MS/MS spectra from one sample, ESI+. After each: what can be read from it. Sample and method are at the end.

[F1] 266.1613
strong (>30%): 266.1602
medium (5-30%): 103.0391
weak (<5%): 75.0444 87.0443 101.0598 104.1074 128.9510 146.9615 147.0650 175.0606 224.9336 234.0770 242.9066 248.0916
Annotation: Best ion formula, uncertain: C12H20N5O2+. This ion alone may not settle the call. RT 0.7 min.

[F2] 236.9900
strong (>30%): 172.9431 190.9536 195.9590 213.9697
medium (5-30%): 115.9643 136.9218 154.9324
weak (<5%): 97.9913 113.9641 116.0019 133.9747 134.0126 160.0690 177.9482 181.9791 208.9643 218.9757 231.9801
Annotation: Likely inorganic or metal-containing ion. (p = 0.80). RT 0.7 min.

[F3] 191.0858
strong (>30%): 105.0483 [C3H9N2S+ loss of C4H6O2] 191.0852 [C7H15N2O2S+ precursor]
medium (5-30%): 87.0443 [C4H7O2+] 88.0218 [C3H6NS+]
weak (<5%): 76.9281 105.9632 107.0855 145.1012 149.9406 159.0585 [C6H11N2OS+ loss of CH4O] 173.0966
Annotation: Likely formula C7H14N2O2S ([M+H]+, ion C7H15N2O2S+). Class: Carboxylic acids and derivatives. (p = 0.87). RT 0.7 min.

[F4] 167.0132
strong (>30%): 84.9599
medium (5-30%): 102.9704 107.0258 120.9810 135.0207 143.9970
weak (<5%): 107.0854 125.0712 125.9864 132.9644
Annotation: Likely inorganic or metal-containing ion. (p = 0.80). RT 0.7 min.

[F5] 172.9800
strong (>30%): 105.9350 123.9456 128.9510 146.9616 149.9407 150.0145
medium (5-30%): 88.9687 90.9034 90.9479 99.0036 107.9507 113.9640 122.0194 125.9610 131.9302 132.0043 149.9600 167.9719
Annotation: Likely inorganic or metal-containing ion. (p = 0.80). RT 0.8 min.

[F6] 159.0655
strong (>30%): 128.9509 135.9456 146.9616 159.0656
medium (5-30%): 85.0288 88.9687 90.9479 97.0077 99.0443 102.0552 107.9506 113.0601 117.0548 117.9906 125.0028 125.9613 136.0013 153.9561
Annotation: Likely inorganic or metal-containing ion. Possibly formed in the source. (p = 0.80). RT 0.9 min.

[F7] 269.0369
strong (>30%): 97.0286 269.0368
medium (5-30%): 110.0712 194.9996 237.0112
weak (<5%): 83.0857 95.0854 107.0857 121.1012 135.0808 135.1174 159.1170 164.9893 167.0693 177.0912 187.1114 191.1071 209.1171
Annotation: Mass differences fit CH4O to 237.0112. RT 0.9 min.

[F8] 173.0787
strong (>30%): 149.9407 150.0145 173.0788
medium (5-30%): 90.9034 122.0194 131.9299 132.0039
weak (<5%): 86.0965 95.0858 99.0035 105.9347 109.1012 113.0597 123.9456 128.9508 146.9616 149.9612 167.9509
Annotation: Best ion formula, uncertain: C6H14NaO4+. A better scan would help confirm this. Some main peaks are unassigned, so the spectrum may be mixed. RT 1.0 min.

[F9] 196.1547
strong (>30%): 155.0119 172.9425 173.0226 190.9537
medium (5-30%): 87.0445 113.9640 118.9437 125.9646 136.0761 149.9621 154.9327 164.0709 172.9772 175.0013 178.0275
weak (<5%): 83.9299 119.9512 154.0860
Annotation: Best ion formula, uncertain: C8H22NO4+. A better scan would help confirm this. Some main peaks are unassigned, so the spectrum may be mixed. RT 1.1 min.

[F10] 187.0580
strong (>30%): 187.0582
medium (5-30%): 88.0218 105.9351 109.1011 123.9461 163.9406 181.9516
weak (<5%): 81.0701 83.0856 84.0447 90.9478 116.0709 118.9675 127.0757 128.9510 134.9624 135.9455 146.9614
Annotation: Best ion formula, uncertain: C6H12NaO5+. A better scan would help confirm this. RT 0.8 min.

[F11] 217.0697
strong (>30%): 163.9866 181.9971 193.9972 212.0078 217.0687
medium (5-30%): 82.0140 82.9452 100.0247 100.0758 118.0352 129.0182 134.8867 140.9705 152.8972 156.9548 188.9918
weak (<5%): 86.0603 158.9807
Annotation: Likely inorganic or metal-containing ion. A better scan would help confirm this. (p = 0.68). RT 0.7 min.

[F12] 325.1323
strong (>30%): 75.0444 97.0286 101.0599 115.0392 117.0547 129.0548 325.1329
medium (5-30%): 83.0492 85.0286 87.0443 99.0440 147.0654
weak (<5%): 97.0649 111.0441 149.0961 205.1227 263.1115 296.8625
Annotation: Formula candidates: C13H25O7S+ 0.84; C15H22N2O4P+ 0.09. If right, neutral C13H24O7S, [M+H]+. If C13H25O7S+: main product ions: 147.0654 C6H11O4+, 129.0548 C6H9O3+, 117.0547 C5H9O3+, 115.0392 C5H7O3+, 101.0599 C5H9O2+, 99.0440 C5H7O2+, 97.0286 C5H5O2+, 87.0443 C4H7O2+, 85.0286 C4H5O2+, 83.0492 C5H7O+, 75.0444 C3H7O2+. RT 0.9 min.

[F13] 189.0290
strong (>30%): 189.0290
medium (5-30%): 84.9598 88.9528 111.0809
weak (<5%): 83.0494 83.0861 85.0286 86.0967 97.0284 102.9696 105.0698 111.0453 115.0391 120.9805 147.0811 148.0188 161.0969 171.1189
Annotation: Low-mass fragments fit 85.0286 C4H5O2+. RT 1.1 min.

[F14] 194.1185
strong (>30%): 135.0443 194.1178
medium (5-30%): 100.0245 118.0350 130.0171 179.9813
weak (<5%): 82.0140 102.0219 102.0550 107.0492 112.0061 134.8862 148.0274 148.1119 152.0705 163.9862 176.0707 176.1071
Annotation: Best ion formula, uncertain: C11H16NO2+. RT 0.7 min.

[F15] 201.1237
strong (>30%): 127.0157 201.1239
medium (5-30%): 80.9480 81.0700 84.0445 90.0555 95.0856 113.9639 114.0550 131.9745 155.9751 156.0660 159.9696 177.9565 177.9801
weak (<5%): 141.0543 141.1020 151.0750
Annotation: Best ion formula, uncertain: C9H17N2O3+. A better scan would help confirm this. RT 1.1 min.

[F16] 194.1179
strong (>30%): 135.0443 [C8H7O2+ loss of C3H9N] 194.1179 [C11H16NO2+ precursor]
medium (5-30%): 153.0163 171.0267
weak (<5%): 107.0492 [C7H7O+ loss of C4H9NO] 141.9701 149.0599 152.0703 154.9949 170.9738 173.0059 176.0328 176.1073
Annotation: Ion formula C11H16NO2+; adduct and structure open. A better scan would help confirm this. (p = 0.95). RT 1.1 min.

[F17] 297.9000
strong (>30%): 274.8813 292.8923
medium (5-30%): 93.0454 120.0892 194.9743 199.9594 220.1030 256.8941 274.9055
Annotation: Likely inorganic or metal-containing ion. (p = 0.80). RT 0.7 min.

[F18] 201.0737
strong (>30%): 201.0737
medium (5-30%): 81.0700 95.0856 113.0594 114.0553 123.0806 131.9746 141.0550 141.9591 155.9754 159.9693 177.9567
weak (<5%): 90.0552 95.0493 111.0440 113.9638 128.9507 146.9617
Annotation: Low-mass fragments fit 90.0552 C3H8NO2+. RT 0.9 min.

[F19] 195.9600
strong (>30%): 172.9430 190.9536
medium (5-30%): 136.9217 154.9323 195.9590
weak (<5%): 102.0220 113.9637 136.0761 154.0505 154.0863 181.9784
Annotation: Likely inorganic or metal-containing ion. (p = 0.80). RT 0.7 min.

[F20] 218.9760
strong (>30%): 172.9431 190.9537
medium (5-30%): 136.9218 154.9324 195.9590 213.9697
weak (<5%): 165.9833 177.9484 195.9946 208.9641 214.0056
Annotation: Likely inorganic or metal-containing ion. (p = 0.80). RT 0.7 min.

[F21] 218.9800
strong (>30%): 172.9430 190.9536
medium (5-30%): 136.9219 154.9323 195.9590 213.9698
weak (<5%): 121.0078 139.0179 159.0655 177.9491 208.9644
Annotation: Likely inorganic or metal-containing ion. (p = 0.80). RT 0.8 min.

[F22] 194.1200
strong (>30%): 135.0442 [C8H7O2+ loss of C3H9N] 194.1179 [C11H16NO2+ precursor]
medium (5-30%): 153.0161 171.0267 173.0058
weak (<5%): 107.0492 [C7H7O+ loss of C4H9NO] 127.0392 141.9706 154.9955 170.9733 176.0322
Annotation: Best ion formula, uncertain: C11H16NO2+. (p = 0.90). RT 1.0 min.

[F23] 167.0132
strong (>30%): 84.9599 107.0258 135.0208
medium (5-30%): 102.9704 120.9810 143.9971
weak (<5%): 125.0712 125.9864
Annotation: Probably not a sample metabolite as such: calcium adduct ion, CaC5H7N2O2+. A better scan would help confirm this. (p = 0.86). RT 1.1 min.

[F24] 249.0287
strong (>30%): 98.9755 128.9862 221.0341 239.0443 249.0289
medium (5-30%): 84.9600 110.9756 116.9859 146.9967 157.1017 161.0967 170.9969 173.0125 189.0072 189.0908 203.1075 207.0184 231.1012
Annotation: Probably not a sample metabolite as such: calcium adduct ion, CaC7H13O7+. (p = 0.84). RT 0.9 min.

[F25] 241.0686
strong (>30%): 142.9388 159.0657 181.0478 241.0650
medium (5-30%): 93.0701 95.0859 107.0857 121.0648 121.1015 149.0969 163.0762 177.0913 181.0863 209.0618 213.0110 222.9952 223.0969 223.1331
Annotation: Mass differences fit C2H4O2 to 181.0478. RT 0.8 min.

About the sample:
Source given for the study: environmental samples
Instrument: Q Exactive
Sample: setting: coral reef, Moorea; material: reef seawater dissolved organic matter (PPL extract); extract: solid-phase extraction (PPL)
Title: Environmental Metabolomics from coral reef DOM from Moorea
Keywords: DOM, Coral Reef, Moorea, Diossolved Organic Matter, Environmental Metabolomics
